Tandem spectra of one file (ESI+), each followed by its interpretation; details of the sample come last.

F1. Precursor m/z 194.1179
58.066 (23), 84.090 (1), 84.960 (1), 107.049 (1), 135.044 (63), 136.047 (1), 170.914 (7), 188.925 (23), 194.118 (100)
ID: Tentatively (4-carboxyphenyl)methyl-trimethylazanium, C[N+](C)(C)Cc1ccc(C(=O)O)cc1 or a related isomer (C11H16NO2, [M]+). Likely class: Benzene and substituted derivatives. Retention time: 0.0 min.
Annotated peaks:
- 194.118 C11H16NO2+ (precursor)
- 135.044 C8H7O2+ (C3H9N lost)
- 58.066 C3H8N+ (C8H8O2 lost)
Chance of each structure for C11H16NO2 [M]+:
- (4-carboxyphenyl)methyl-trimethylazanium, C[N+](C)(C)Cc1ccc(C(=O)O)cc1 39%
- (3-carboxyphenyl)methyl-trimethylazanium, C[N+](C)(C)Cc1cccc(C(=O)O)c1 3%
- not listed 58%

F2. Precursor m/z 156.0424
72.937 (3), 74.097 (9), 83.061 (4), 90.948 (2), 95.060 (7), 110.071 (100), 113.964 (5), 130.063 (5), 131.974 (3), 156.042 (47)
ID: Likely inorganic or metal-containing ion. This scan alone may not settle the call. Retention time: 0.2 min.

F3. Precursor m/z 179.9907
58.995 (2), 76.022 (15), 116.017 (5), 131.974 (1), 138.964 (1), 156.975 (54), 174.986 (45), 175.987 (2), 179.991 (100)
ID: Likely inorganic or metal-containing ion. This scan alone may not settle the call. Retention time: 0.2 min.

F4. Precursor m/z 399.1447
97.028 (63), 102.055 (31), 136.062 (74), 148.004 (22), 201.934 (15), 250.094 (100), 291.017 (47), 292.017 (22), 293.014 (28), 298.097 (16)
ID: Ion C15H23N6O5S+, likely [M]+ of C15H23N6O5S; structure open. Likely class: 5'-deoxyribonucleosides. Retention time: 0.2 min.
Annotated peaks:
- 298.097 C11H16N5O3S+ (C4H7NO2 lost)
- 250.094 C10H12N5O3+ (C5H11NO2S lost)
- 136.062 C5H6N5+
- 102.055 C4H8NO2+
- 97.028 C5H5O2+
Chance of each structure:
- S-adenosyl-L-methionine, C[S+](CCC(N)C(=O)O)CC1OC(n2cnc3c(N)ncnc32)C(O)C1O as [M+H]+ 30%
- C[S+](CCC(N)C(=O)O)C(O)C1OC(n2cnc3c(N)ncnc32)CC1O as [M]+ 5%
- not listed 65%

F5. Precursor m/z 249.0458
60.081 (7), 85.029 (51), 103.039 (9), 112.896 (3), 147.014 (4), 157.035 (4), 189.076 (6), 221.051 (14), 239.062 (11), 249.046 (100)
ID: Neutral losses: CO to 221.051. Ranked ion formulas (unconfirmed): C9H14ClN2O2S+ (score 0.25, explains 53%); C8H14N2O3PS+ (score 0.22, explains 64%). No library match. Retention time: 0.2 min.

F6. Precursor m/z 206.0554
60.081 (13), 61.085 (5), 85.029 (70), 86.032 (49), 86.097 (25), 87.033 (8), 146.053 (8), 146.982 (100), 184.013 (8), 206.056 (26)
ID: Tentatively Phosphocholine, C[N+](C)(C)CCOP(=O)([O-])O (C5H14NO4P, [M+Na]+). Retention time: 0.3 min.
Annotated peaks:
- 206.056 C5H14NNaO4P+ (precursor)
- 146.982 C2H5NaO4P+ (C3H9N lost)
- 86.097 C5H12N+ (H2NaO4P lost)
- 60.081 C3H10N+ (C2H4NaO4P lost)
Chance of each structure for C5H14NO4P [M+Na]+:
- Phosphocholine, C[N+](C)(C)CCOP(=O)([O-])O 67%
- not listed 33%

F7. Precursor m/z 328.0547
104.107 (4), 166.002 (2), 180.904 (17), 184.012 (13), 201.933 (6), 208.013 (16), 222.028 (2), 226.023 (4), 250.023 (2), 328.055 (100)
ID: Neutral losses: C6H10O5 to 166.002. By mass alone: 104.107 C5H14NO+. Possible markers: 104.107 (choline). No formula scored well. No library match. Retention time: 0.3 min.

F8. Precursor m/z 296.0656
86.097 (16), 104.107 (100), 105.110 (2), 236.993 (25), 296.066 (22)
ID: Likely Glycero-3-phosphocholine, C[N+](C)(C)CCOP(=O)([O-])OCC(O)CO (C8H20NO6P, [M+K]+). Likely class: Glycerophospholipids. Retention time: 0.3 min.
Annotated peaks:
- 296.066 C8H20KNO6P+ (precursor)
- 236.993 C5H11KO6P+ from *CCOP(=O)([O-])OCC(O)CO
- 104.107 C5H14NO+ choline
- 86.097 C5H12N+
Chance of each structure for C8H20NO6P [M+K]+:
- Glycero-3-phosphocholine, C[N+](C)(C)CCOP(=O)([O-])OCC(O)CO 87%
- not listed 13%

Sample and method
Species: Mus musculus
Mass spectrometer: Q Exactive
Preparation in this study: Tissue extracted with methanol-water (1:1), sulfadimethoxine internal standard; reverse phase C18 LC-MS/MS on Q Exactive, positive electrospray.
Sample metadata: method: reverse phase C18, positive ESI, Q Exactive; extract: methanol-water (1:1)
Dataset: ABX 3D Mouse Plates 1-16
